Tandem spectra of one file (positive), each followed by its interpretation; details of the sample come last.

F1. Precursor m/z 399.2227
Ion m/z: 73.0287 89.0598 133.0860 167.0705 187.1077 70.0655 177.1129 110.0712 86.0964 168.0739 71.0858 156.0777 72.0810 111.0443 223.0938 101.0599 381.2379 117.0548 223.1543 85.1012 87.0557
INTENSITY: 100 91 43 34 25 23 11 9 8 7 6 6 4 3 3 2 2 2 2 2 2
Fragments with one fitting formula: 133.0860 C6H13O3+, 110.0712 C5H8N3+, 89.0598 C4H9O2+, 86.0964 C5H12N+, 73.0287 C3H5O2+, 71.0858 C5H11+, 70.0655 C4H8N+. Possible markers: 133.0860 (polyethylene glycol unit), 89.0598 (polyethylene glycol unit), 70.0655 (proline immonium). tR 1.3 min.

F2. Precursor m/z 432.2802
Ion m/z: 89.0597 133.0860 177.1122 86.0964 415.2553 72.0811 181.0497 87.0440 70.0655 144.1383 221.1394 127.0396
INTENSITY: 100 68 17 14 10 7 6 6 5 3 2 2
Precursor loses NH3 to 415.2553. [M+NH4]+ of C18H38O10, probably Nonaethylene glycol, OCCOCCOCCOCCOCCOCCOCCOCCOCCO. tR 1.3 min.
Chance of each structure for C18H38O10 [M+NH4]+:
  Nonaethylene glycol, OCCOCCOCCOCCOCCOCCOCCOCCOCCO: 86%
  none of these: 14%

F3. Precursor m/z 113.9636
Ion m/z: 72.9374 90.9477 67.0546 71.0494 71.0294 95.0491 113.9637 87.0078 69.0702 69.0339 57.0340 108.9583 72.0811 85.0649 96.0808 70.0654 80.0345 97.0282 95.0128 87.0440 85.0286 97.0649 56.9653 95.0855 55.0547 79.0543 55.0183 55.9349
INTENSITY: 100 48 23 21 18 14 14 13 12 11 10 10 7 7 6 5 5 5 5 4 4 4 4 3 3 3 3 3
Reads as iron adduct ion (FeC2H4NO+). tR 1.3 min.

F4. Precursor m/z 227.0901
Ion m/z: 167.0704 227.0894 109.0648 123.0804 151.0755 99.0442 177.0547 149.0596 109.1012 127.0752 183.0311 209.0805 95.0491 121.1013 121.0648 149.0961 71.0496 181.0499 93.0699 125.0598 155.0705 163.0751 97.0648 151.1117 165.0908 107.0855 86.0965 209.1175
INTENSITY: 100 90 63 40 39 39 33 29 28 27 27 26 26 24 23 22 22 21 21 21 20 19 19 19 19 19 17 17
Precursor loses H2O to 209.0805, CH2O2 + H2O to 163.0751, C5H8O4 to 95.0491. Fragments with one fitting formula: 149.0961 C10H13O+, 123.0804 C8H11O+, 121.1013 C9H13+, 121.0648 C8H9O+, 109.1012 C8H13+, 109.0648 C7H9O+, 99.0442 C5H7O2+, 95.0491 C6H7O+. tR 1.3 min.

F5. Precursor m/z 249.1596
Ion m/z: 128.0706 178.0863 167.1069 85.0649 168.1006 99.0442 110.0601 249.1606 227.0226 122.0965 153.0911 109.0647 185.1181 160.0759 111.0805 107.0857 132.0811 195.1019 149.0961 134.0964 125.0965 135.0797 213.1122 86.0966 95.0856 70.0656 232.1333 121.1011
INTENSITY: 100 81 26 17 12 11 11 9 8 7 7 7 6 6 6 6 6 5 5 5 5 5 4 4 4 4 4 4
Best ion formula, uncertain: C14H21N2O2+. tR 1.3 min.

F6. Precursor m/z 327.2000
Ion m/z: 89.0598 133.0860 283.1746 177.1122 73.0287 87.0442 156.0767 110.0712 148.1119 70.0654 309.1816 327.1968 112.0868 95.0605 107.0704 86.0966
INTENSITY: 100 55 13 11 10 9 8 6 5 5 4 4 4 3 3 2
[M+H]+ of C14H30O8, probably heptaethylene glycol, OCCOCCOCCOCCOCCOCCOCCO. tR 1.4 min.
Chance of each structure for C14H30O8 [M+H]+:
  heptaethylene glycol, OCCOCCOCCOCCOCCOCCOCCO: 73%
  none of these: 27%

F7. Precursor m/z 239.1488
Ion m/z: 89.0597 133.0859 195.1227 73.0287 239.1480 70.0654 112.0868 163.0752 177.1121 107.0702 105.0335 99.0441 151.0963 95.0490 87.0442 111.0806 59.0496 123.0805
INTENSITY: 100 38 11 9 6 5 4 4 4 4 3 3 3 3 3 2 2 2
[M+H]+ of C10H22O6, probably pentaethylene glycol, OCCOCCOCCOCCOCCO. Class: Organooxygen compounds. tR 1.4 min.
Chance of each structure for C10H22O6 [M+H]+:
  pentaethylene glycol, OCCOCCOCCOCCOCCO: 84%
  none of these: 16%

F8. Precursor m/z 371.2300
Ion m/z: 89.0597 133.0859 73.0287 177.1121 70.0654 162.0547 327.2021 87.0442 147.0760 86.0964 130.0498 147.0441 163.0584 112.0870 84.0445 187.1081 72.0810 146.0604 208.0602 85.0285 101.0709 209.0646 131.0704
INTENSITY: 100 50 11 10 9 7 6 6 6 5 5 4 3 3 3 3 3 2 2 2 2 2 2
Best ion formula, uncertain: C17H31N4O5+. This scan alone may not settle the call. tR 1.4 min.

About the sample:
Source given for the study: environmental samples
Instrument: Q Exactive
Preparation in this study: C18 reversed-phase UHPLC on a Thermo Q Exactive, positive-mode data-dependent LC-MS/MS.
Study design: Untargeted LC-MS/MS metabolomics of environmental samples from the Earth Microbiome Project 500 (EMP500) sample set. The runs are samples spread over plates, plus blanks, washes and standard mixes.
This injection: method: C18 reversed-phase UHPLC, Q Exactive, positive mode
Study: EMP 500 Metabolomics
Tags: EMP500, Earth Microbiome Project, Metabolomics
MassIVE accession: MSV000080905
